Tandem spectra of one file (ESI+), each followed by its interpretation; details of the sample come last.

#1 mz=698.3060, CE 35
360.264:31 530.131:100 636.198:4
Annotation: Candidate ion formulas, none certain: C39H44N3O9+ (score 0.10, explains 75%). Observed at 22.3 min.

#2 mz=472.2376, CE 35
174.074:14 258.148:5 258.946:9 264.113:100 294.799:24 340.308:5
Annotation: Not annotated. Observed at 23.4 min.

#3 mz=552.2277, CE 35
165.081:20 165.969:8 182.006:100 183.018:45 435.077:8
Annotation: Candidate ion formulas, none certain: C20H40N3NaO11P+ (score 0.20, explains 77%). Observed at 23.9 min.

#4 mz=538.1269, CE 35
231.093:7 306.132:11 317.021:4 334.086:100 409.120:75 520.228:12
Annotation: Candidate ion formulas, none certain: C27H25NO9P+ (score 0.35, explains 86%). Observed at 24.1 min.

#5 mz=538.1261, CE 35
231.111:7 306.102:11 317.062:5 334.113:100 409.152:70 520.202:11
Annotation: Candidate ion formulas, none certain: C27H25NO9P+ (score 0.29, explains 89%). Observed at 24.6 min.

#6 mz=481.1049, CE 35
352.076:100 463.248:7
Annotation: Candidate ion formulas, none certain: C15H21N4O14+ (score 0.09, explains 79%). Observed at 24.7 min.

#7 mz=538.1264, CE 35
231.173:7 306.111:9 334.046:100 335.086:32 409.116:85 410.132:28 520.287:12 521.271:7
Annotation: No confident match or formula. Observed at 24.7 min.

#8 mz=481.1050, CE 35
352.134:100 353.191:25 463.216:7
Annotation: Candidate ion formulas, none certain: C25H27FKO2S2+ (score 0.11, explains 74%). Observed at 24.8 min.

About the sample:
Listed for the study as a whole: Petroselinum crispum, blank sample
Instrument: LTQ-FT (Thermo Fisher Scientific)
Sample metadata: organism: Petroselinum crispum; cultivar: Paramount; treatment: cultivation shelf grown; tissue: root
Data set: LC-MS analysis of parsley
